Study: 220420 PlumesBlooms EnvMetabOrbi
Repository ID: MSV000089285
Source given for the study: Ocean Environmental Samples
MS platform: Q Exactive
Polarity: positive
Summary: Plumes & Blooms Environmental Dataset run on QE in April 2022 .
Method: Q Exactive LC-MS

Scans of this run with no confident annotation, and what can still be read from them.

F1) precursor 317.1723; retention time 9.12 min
• 81.0702 = 10 C6H9+
• 88.0757 = 9
• 95.0857 = 10 C7H11+
• 105.0700 = 9 C8H9+
• 106.0865 = 8
• 107.0851 = 9 C8H11+
• 119.0858 = 11 C9H11+
• 133.1013 = 12 C10H13+
• 143.0857 = 8 C11H11+
• 145.1013 = 9 C11H13+
• 157.1017 = 9 C12H13+
• 159.1168 = 8 C12H15+
• 169.1012 = 9 C13H13+
• 171.1165 = 9 C13H15+
• 175.1121 = 8 C12H15O+
• 183.1170 = 7 C14H15+
• 187.1120 = 10 C13H15O+
• 197.1325 = 10 C15H17+
• 211.1128 = 8 C15H15O+
• 211.1482 = 8 C16H19+
• 213.1274 = 8 C15H17O+
• 225.1279 = 10 C16H17O+
• 239.1077 = 10
• 239.1434 = 9 C17H19O+
• 240.1103 = 43
• 243.1385 = 9 C16H19O2+
• 245.2670 = 10
• 257.1159 = 8 C14H18NaO3+
• 257.1541 = 15 C17H21O2+
• 268.1629 = 13
• 271.1695 = 13
• 271.2827 = 19
• 285.1489 = 13
• 299.1644 = 20
• 299.2006 = 9
• 317.1735 = 100 C17H26NaO4+ precursor
Interpretation: Likely formula C17H26O4 ([M+Na]+, ion C17H26NaO4+). This ion alone may not settle the call. (p = 0.81)

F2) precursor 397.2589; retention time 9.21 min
• 83.0494 = 6 C5H7O+
• 101.0599 = 7 C5H9O2+
• 107.0493 = 22 C7H7O+ hydroxybenzyl
• 119.0705 = 6 C5H11O3+
• 149.0600 = 20 C9H9O2+
• 159.0807 = 2
• 161.0811 = 3
• 163.1120 = 12 C11H15O+
• 219.1747 = 11 C15H23O+
• 267.1231 = 100 C14H19O5+
• 285.1335 = 20 C14H21O6+
• 323.1858 = 19 C18H27O5+
• 379.3147 = 3
Interpretation: Likely CC(C)(C)c1cc(CCC(=O)OCC(CO)(CO)CO)cc(C(C)(C)C)c1O (C22H36O6, [M+H]+). Class: Fatty Acyls. (p = 0.71).
Possible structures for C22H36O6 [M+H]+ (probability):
  CC(C)(C)c1cc(CCC(=O)OCC(CO)(CO)CO)cc(C(C)(C)C)c1O 71%
  CC(C)(C)c1cc(CCC(=O)C(O)C(CO)(CO)CO)cc(C(C)(C)C)c1O 3%
  not listed 26%

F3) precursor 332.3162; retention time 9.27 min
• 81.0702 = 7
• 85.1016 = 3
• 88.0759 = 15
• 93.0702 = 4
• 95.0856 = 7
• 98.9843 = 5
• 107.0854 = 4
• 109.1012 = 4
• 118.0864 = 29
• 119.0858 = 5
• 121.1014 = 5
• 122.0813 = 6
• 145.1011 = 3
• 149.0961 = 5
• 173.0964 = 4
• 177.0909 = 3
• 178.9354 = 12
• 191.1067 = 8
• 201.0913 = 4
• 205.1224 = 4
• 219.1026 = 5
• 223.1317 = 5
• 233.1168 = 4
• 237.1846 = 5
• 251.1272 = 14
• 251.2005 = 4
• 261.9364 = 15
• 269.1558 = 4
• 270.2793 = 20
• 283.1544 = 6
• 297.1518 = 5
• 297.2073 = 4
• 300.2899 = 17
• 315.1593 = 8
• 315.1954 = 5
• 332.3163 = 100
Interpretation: Ion formula probably C19H42NO3+.

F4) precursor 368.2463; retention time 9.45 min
• 89.0599 = 100
• 95.0857 = 7 C7H11+
• 107.0857 = 7 C8H11+
• 109.1014 = 7 C8H13+
• 119.0858 = 7 C9H11+
• 121.1011 = 7 C9H13+
• 133.0860 = 53
• 133.1009 = 8 C10H13+
• 135.0804 = 6 C9H11O+
• 145.1010 = 6 C11H13+
• 159.1173 = 7 C12H15+
• 171.1168 = 6 C13H15+
• 177.1122 = 8
• 201.1850 = 10 C12H25O2+
• 213.1272 = 6
• 231.1384 = 7
• 239.1490 = 20
• 245.1535 = 6
• 251.1271 = 7
• 270.2798 = 7 C17H36NO+
• 273.1501 = 11
• 273.1848 = 8
• 288.2901 = 64 C17H38NO2+
• 291.1594 = 10
• 301.1436 = 7
• 301.1801 = 7
• 315.1957 = 6
• 319.1541 = 16
• 319.1904 = 8
• 333.1693 = 9
• 333.2067 = 10
• 351.1808 = 23
• 351.2188 = 6
• 351.2744 = 33
• 353.1858 = 12
• 368.2485 = 24 C17H38NO5S+ precursor
Interpretation: Ion formula probably C17H38NO5S+. This scan alone may not settle the call. (p = 0.71)

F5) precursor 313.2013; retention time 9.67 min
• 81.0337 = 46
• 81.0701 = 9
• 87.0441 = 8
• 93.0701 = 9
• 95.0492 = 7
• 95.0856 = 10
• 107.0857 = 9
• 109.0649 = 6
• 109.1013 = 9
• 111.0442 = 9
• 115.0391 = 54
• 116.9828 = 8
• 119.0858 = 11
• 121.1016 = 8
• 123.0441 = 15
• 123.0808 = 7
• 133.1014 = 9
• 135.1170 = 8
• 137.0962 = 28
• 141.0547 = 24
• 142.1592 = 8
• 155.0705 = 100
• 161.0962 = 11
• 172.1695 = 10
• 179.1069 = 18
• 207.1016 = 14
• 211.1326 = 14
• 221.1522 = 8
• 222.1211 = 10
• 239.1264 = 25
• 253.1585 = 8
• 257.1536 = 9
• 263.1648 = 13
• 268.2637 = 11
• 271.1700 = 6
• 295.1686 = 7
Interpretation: Ranked ion formulas (unconfirmed): C17H29O5+, score 0.61. If C17H29O5+: peaks explained: 263.1648 C16H23O3+, 211.1326 C12H19O3+, 179.1069 C11H15O2+, 161.0962 C11H13O+, 155.0705 C8H11O3+, 141.0547 C7H9O3+, 137.0962 C9H13O+, 135.1170 C10H15+, 133.1014 C10H13+, 123.0808 C8H11O+, 123.0441 C7H7O2+, 121.1016 C9H13+, 119.0858 C9H11+, 116.9828 C3HO5+, 115.0391 C5H7O3+, 111.0442 C6H7O2+, 109.1013 C8H13+, 109.0649 C7H9O+, 107.0857 C8H11+, 95.0856 C7H11+, 95.0492 C6H7O+, 93.0701 C7H9+, 87.0441 C4H7O2+, 81.0701 C6H9+, 81.0337 C5H5O+. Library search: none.

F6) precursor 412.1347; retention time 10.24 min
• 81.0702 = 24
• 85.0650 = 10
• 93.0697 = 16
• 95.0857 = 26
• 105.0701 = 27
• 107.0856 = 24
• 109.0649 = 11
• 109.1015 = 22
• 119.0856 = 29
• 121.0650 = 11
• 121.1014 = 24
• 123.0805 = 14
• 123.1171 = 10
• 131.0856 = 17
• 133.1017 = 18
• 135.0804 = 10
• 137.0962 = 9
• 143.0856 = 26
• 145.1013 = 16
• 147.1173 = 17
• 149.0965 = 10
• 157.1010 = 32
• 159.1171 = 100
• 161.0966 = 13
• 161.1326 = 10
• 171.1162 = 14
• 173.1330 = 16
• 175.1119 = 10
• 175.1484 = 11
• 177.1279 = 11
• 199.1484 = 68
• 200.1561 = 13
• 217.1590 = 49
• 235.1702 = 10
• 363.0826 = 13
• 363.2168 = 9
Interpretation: Fragments with one fitting formula: 173.1330 C13H17+, 161.1326 C12H17+, 159.1171 C12H15+, 157.1010 C12H13+, 149.0965 C10H13O+, 147.1173 C11H15+, 145.1013 C11H13+, 143.0856 C11H11+, 137.0962 C9H13O+, 135.0804 C9H11O+, 133.1017 C10H13+, 131.0856 C10H11+, 123.1171 C9H15+, 123.0805 C8H11O+, 121.1014 C9H13+, 121.0650 C8H9O+, 119.0856 C9H11+, 109.1015 C8H13+, 109.0649 C7H9O+, 107.0856 C8H11+, 105.0701 C8H9+, 95.0857 C7H11+, 93.0697 C7H9+, 85.0650 C5H9O+, 81.0702 C6H9+. Ranked ion formulas (unconfirmed): C17H22N3O9+, score 0.16. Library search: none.

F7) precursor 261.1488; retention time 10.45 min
• 81.0703 = 6 C6H9+
• 93.0700 = 7 C7H9+
• 95.0856 = 8 C7H11+
• 105.0700 = 11 C8H9+
• 107.0858 = 7 C8H11+
• 109.0284 = 7 C6H5O2+
• 109.1015 = 5 C8H13+
• 119.0858 = 7 C9H11+
• 121.1012 = 13 C9H13+
• 123.0804 = 15 C8H11O+
• 129.0184 = 41
• 130.0218 = 38
• 131.0227 = 68
• 131.0857 = 8 C10H11+
• 133.1011 = 9 C10H13+
• 145.1014 = 12 C11H13+
• 159.0809 = 6 C11H11O+
• 159.1171 = 12 C12H15+
• 161.0960 = 10 C11H13O+
• 163.1117 = 5 C11H15O+
• 173.1327 = 8 C13H17+
• 185.1328 = 7 C14H17+
• 187.0863 = 7
• 187.1118 = 8 C13H15O+
• 187.1492 = 6 C14H19+
• 201.1275 = 14 C14H17O+
• 201.1644 = 9
• 203.1076 = 6 C13H15O2+
• 219.1019 = 9 C13H15O3+
• 219.1377 = 23 C14H19O2+
• 229.1228 = 9 C15H17O2+
• 229.1594 = 11
• 233.1903 = 7
• 243.1750 = 7
• 243.2099 = 6
• 261.1489 = 100 C16H21O3+ precursor
Interpretation: Ion formula probably C16H21O3+. (p = 0.57)

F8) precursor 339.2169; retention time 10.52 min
• 83.0858 = 4
• 93.0700 = 3
• 107.0858 = 3
• 109.1013 = 2
• 111.0805 = 9 C7H11O+
• 115.0391 = 5 C5H7O3+
• 121.1011 = 4
• 125.0598 = 9 C7H9O2+
• 135.0441 = 4
• 135.1169 = 2
• 145.1015 = 3
• 149.0963 = 33 C10H13O+
• 153.0549 = 7 C8H9O3+
• 159.0809 = 3
• 160.0840 = 4
• 163.0393 = 3
• 163.1119 = 18 C11H15O+
• 167.0704 = 2
• 177.0912 = 15 C11H13O2+
• 181.1224 = 7 C11H17O2+
• 191.1068 = 32 C12H15O2+
• 195.0653 = 6 C10H11O4+
• 203.0705 = 4
• 209.1169 = 4 C12H17O3+
• 219.1018 = 47
• 223.1331 = 44 C13H19O3+
• 251.1281 = 100 C14H19O4+
• 279.1964 = 11 C17H27O3+
• 281.1540 = 3
• 283.1543 = 49 C15H23O5+
• 307.1920 = 4
• 339.2179 = 14 C19H31O5+ precursor
Interpretation: Likely formula C19H30O5 ([M+H]+, ion C19H31O5+). (p = 0.85)

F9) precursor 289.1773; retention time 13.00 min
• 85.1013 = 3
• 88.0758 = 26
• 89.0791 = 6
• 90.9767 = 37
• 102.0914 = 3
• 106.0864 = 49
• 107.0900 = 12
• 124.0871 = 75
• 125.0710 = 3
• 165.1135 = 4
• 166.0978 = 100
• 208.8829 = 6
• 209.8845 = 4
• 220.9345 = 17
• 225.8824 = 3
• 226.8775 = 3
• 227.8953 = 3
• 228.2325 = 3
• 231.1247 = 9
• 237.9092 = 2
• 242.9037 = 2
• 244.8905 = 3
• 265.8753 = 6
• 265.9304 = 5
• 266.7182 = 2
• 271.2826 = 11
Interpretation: Fragments with one fitting formula: 166.0978 C8H12N3O+, 124.0871 C6H10N3+, 106.0864 C4H12NO2+, 88.0758 C4H10NO+. No confident formula. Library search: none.
